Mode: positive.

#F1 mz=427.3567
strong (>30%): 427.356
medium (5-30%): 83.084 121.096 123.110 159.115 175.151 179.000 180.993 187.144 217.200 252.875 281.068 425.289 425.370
Best ion formula, uncertain: C29H47O2+. A better scan would help confirm this. It comes off at 11.6 min.

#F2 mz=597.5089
strong (>30%): 299.255 [C18H35O3+]
medium (5-30%): 97.101 [C7H13+] 111.117 [C8H15+] 139.109 [C9H15O+] 217.191 235.204 [C16H27O+] 236.204 253.214 [C16H29O2+] 281.246 [C18H33O2+] 300.261 597.508 [C36H69O6+ (precursor)]
weak (<5%): 81.071 135.113 151.105
Best ion formula, uncertain: C36H69O6+. Confidence 0.81. It comes off at 11.6 min.

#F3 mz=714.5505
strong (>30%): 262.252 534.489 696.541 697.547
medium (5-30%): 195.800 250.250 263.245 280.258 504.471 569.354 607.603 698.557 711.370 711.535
Ion C40H76NO9+, likely [M+H]+ of C40H75NO9; structure open. It comes off at 11.9 min.

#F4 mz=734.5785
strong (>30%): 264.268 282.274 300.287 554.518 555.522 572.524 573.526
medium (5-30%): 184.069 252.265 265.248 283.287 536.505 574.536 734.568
The ion is C40H80NO10+. It comes off at 11.9 min.

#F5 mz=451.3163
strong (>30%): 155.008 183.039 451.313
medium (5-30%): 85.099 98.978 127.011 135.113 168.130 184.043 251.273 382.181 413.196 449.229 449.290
No confident formula. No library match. It comes off at 11.7 min.

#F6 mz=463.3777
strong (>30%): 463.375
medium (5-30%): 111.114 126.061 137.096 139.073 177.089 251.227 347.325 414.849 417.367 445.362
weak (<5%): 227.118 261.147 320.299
Best ion formula, uncertain: C29H51O4+. A better scan would help confirm this. It comes off at 11.9 min.

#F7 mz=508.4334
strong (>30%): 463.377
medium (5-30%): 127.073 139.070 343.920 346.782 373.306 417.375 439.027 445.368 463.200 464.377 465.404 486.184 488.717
No confident formula. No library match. It comes off at 11.9 min.

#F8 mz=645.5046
strong (>30%): 347.251 [C20H36NaO3+] 645.505 [C38H70NaO6+ (precursor)]
medium (5-30%): 321.237 [C18H34NaO3+] 348.257
weak (<5%): 322.240 349.256 642.459 643.465
Best ion formula, uncertain: C38H70NaO6+. Confidence 0.76. It comes off at 12.0 min.
Possible structures for C38H70O6 [M+Na]+ (probability): CCCCCCCCC1OC1CCCCCCCC(=O)OCCOC(=O)CCCCCCCC1OC1CCCCCCCC (16%) | CCCCCCC(O)CC=CCCCCCCCC(=O)OCCOC(=O)CCCCCCCC=CCC(O)CCCCCC (14%) | something else (70%)

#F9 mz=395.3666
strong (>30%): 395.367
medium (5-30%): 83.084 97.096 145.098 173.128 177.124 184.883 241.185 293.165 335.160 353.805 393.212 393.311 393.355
Best ion formula, uncertain: C29H47+. A better scan would help confirm this. Some main peaks are unassigned, so the spectrum may be mixed. It comes off at 11.6 min.

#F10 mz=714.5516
strong (>30%): 262.250 [C18H32N+] 534.485 [C34H64NO3+ loss of C6H12O6] 696.536 [C40H74NO8+ loss of H2O]
medium (5-30%): 117.090 [C6H13O2+] 263.251 272.252 516.470 517.485 535.419 535.492 552.493 [C34H66NO4+ loss of C6H10O5] 696.460 697.546 [C40H75NO8+•] 698.557
Tentatively the lipid HexCer 34:2;O3 (C40H75NO9, [M+H]+). Confidence 0.58. It comes off at 11.9 min.

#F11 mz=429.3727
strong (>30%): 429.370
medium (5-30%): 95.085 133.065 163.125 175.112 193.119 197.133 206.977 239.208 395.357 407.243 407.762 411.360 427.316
The ion is C29H49O2+. A better scan would help confirm this. It comes off at 11.8 min.

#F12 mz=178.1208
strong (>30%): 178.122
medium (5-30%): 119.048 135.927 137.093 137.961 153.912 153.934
Best ion formula, uncertain: C11H16NO+. A better scan would help confirm this. It comes off at 11.7 min.

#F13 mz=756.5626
strong (>30%): 184.071 756.558 [C41H79N3O7P+ (precursor)]
medium (5-30%): 124.997 [C4HN2O3+] 753.460
weak (<5%): 86.095 [C5H12N+] 148.959 159.117 361.191 402.721 520.626 576.491 614.372 741.532 754.074
Tentatively the lipid SM 36:5;O3 (C41H75N2O7P, [M+NH4]+). Confidence 0.58. It comes off at 11.9 min.

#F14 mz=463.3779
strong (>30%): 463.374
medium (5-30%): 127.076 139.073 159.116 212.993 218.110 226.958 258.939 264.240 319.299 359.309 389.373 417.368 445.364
Best ion formula, uncertain: C29H51O4+. A better scan would help confirm this. It comes off at 11.9 min.

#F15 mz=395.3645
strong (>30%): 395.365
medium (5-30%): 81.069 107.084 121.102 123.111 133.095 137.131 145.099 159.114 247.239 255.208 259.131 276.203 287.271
Best ion formula, uncertain: C29H47+. It comes off at 11.5 min.

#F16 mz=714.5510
strong (>30%): 262.251 [C18H32N+] 516.473 [C34H62NO2+ loss of C6H14O7] 534.486 [C34H64NO3+ loss of C6H12O6] 696.539 [C40H74NO8+ loss of H2O]
medium (5-30%): 137.130 250.252 [C17H32N+] 263.256 272.256 [C16H34NO2+] 280.259 306.278 [C20H36NO+] 517.477 535.488 552.488 [C38H64O2+•] 697.540
Tentatively the lipid HexCer 34:2;O3 (C40H75NO9, [M+H]+). Confidence 0.59. It comes off at 11.9 min.

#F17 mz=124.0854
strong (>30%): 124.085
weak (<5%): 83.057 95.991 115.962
The ion is C6H10N3+. A better scan would help confirm this. It comes off at 11.7 min.

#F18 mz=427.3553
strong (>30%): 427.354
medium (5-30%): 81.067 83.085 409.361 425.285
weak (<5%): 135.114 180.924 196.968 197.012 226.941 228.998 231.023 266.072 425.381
Best ion formula, uncertain: C29H47O2+. It comes off at 11.6 min.

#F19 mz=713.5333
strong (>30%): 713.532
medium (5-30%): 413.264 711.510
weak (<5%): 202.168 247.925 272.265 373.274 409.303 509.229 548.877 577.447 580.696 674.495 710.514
Best ion formula, uncertain: C42H74NaO7+. Another ion of the same compound would help confirm this. It comes off at 11.5 min.

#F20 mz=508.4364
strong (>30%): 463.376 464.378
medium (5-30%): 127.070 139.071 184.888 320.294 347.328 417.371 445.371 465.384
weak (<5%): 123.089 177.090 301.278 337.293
Mass differences fit C2H7N to 463.376, C3H9NO2 to 417.371. No confident formula. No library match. It comes off at 11.9 min.

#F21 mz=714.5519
strong (>30%): 262.252 [C18H32N+] 516.482 [C35H64O2+•] 534.483 [C34H64NO3+ loss of C6H12O6] 696.541
medium (5-30%): 135.116 [C10H15+] 233.222 250.253 263.260 280.257 306.278 [C20H36NO+] 517.491 [C35H65O2+ loss of C5H11NO7] 535.490 697.462 697.546
Tentatively the lipid HexCer 34:2;O3 (C40H75NO9, [M+H]+). Confidence 0.57. It comes off at 11.9 min.

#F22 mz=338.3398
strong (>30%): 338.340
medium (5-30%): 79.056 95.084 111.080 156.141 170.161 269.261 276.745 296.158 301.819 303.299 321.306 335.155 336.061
Best ion formula, uncertain: C22H44NO+. It comes off at 11.6 min.

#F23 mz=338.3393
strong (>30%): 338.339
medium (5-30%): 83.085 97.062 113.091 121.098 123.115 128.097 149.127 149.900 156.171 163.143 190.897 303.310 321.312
Best ion formula, uncertain: C22H44NO+. It comes off at 11.5 min.

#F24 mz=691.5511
strong (>30%): 355.260 [C24H35O2+]
medium (5-30%): 283.261 [C18H35O2+] 337.251 [C24H33O+] 356.264 373.272 [C24H37O3+] 374.280 389.270 637.520 638.522 655.528 [C42H71O5+ loss of 2 H2O]
weak (<5%): 145.096 213.160 245.152 [C16H21O2+] 357.274 [C24H37O2+]
Ion C42H75O7+, likely [M+H]+ of C42H74O7; structure open. Confidence 0.87. It comes off at 11.5 min.
Possible structures for C42H74O7 [M+H]+ (probability): CCCCCCC(O)CCCCCCCCCCC(=O)OC1CCC2(C)C(C1)CC(O)C1C2CC(O)C2(C)C(C(C)CCC(=O)O)CCC12 (in silico) (13%) | CC(CCC(=O)OCCCCCCCCCCCCCCCCCC(=O)O)C1CCC2C3C(O)CC4CC(O)CCC4(C)C3CC(O)C12C (in silico) (6%) | something else (81%)

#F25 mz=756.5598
strong (>30%): 756.560 [C41H79N3O7P+ (precursor)]
medium (5-30%): 184.071
weak (<5%): 195.011 225.103 311.272 [C23H35+] 328.920 355.267 [C16H40N2O4P+] 502.327 [C26H49NO6P+] 532.615 738.525 [C41H75N2O7P+•] 753.550 754.035 754.526 754.578
Tentatively the lipid SM 36:5;O3 (C41H75N2O7P, [M+NH4]+). A better scan would help confirm this. Confidence 0.68. It comes off at 11.8 min.

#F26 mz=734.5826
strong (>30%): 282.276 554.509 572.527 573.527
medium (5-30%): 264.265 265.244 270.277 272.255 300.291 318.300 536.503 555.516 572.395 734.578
Mass differences fit C6H10O5 to 572.527. No confident formula. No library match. It comes off at 11.8 min.

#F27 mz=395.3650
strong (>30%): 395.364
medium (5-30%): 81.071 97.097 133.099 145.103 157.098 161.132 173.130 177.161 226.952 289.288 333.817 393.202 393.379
Best ion formula, uncertain: C29H47+. A better scan would help confirm this. It comes off at 11.5 min.

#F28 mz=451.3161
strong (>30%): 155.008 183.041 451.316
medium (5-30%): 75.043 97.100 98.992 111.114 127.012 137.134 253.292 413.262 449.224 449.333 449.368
Tentatively the lipid LPA O-20:1 (C23H47O6P, [M+H]+). It comes off at 11.6 min.

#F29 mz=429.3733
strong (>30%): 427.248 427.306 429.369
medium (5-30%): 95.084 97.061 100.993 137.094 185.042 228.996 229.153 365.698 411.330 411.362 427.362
Best ion formula, uncertain: C29H49O2+. A better scan would help confirm this. Some main peaks are unassigned, so the spectrum may be mixed. It comes off at 11.6 min.

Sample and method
Sample origin: Mus musculus
Mass spectrometer: maXis
Genotype: wild type
Time: 11 months
Material: feces
Method: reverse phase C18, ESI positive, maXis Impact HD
Extract: ethanol-water (9:1)
Antibiotics: none
Health: NASH,lean, adenomas
Strain: C57Bl/6
Treatment: normal chow diet
Data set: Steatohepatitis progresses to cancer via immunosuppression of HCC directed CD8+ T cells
